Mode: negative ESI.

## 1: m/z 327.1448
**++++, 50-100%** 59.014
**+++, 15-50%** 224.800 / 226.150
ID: Ion formula probably C16H23O7-. Confidence 0.64. The spectrum may be mixed. Elutes at 17.0 min. Collision energy 30.
Annotated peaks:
- 59.014: C2H3O2-

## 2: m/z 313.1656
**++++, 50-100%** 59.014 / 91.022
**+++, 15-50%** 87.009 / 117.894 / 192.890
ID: Ion formula probably C16H25O6-. Confidence 0.75. The spectrum may be mixed. Elutes at 17.0 min. Collision energy 30.
Annotated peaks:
- 59.014: C2H3O2-
- 87.009: C3H3O3-

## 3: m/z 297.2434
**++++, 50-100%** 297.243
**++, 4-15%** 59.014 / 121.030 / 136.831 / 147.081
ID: Ion formula probably C18H33O3-. Confidence 0.90. Elutes at 17.0 min. Collision energy 30.
Annotated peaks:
- 59.014: C2H3O2-
- 147.081: C10H11O-
- 297.243: precursor

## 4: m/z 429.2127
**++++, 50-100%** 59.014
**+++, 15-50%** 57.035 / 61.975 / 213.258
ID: Ion formula probably C21H33O9-. A better scan would help confirm this. Confidence 0.77. The spectrum may be mixed. Elutes at 17.0 min. Collision energy 30.
Annotated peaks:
- 57.035: C3H5O-
- 59.014: C2H3O2-

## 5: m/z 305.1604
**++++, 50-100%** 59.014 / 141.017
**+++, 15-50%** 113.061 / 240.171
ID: Ion formula C14H25O7-; adduct and structure open. A better scan would help confirm this. Confidence 0.95. Elutes at 17.0 min. Collision energy 30.
Annotated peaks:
- 59.014: C2H3O2-
- 113.061: C6H9O2-

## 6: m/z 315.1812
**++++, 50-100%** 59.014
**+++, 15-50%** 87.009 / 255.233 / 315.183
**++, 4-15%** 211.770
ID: Ion formula probably C16H27O6-. Confidence 0.66. The spectrum may be mixed. Elutes at 17.0 min. Collision energy 30.
Annotated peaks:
- 59.014: C2H3O2-
- 87.009: C3H3O3-
- 315.183: precursor

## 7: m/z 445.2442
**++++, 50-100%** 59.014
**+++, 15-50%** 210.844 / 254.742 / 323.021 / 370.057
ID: Ion formula C22H37O9-; adduct and structure open. A better scan would help confirm this. Much of the strong signal is not assigned to this ion. The spectrum may be mixed. Elutes at 17.0 min. Collision energy 30.

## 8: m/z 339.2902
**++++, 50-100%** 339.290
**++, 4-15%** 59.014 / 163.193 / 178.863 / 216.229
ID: Ion formula probably C21H39O3-. A better scan would help confirm this. The spectrum may be mixed. Elutes at 17.0 min. Collision energy 30.

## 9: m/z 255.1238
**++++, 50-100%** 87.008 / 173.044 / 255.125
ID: Ion formula probably C13H19O5-. A better scan would help confirm this. The spectrum may be mixed. Elutes at 17.0 min. Collision energy 30.

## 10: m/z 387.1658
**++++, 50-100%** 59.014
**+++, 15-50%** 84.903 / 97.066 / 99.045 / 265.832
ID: Ion formula probably C18H27O9-. Confidence 0.87. The spectrum may be mixed. Elutes at 17.0 min. Collision energy 30.
Annotated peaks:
- 59.014: C2H3O2-
- 97.066: C6H9O-
- 99.045: C5H7O2-

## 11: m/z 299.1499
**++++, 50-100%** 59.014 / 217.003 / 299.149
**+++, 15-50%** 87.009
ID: Ion formula probably C15H23O6-. A better scan would help confirm this. Confidence 0.70. The spectrum may be mixed. Elutes at 17.0 min. Collision energy 30.
Annotated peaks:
- 59.014: C2H3O2-
- 87.009: C3H3O3-
- 299.149: precursor

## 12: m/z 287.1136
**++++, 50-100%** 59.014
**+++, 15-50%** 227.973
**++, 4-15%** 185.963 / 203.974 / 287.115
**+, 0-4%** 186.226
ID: Ion formula probably C13H19O7-. Confidence 0.56. The spectrum may be mixed. Elutes at 17.0 min. Collision energy 30.
Annotated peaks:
- 59.014: C2H3O2-
- 287.115: precursor

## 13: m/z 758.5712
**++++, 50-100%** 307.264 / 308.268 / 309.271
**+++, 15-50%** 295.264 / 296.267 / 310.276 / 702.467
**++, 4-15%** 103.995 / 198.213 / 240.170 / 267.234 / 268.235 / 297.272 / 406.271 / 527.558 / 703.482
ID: Ion formula C42H81NO8P-; adduct and structure open. A better scan would help confirm this. The spectrum may be mixed. Elutes at 17.0 min. Collision energy 30.

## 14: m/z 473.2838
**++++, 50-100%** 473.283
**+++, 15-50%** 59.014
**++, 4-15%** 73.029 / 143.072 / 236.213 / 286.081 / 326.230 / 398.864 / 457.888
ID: Formula: undetermined. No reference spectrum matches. The spectrum may be mixed. Elutes at 17.0 min. Collision energy 30.

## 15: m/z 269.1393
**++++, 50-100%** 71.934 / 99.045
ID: Ion formula probably C14H21O5-. Another ion of the same compound would help confirm this. The spectrum may be mixed. Elutes at 17.0 min. Collision energy 30.

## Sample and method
Source: Caenorhabditis elegans
MS platform: Thermo Orbitrap ID-X Tribrid
Method: negative mode lipidomics, C18
Genotype: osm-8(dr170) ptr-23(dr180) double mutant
Time: day 1 adult
Material: whole worms (day 1 adults)
Medium: NGM plates with OP50, 51 mM NaCl
Run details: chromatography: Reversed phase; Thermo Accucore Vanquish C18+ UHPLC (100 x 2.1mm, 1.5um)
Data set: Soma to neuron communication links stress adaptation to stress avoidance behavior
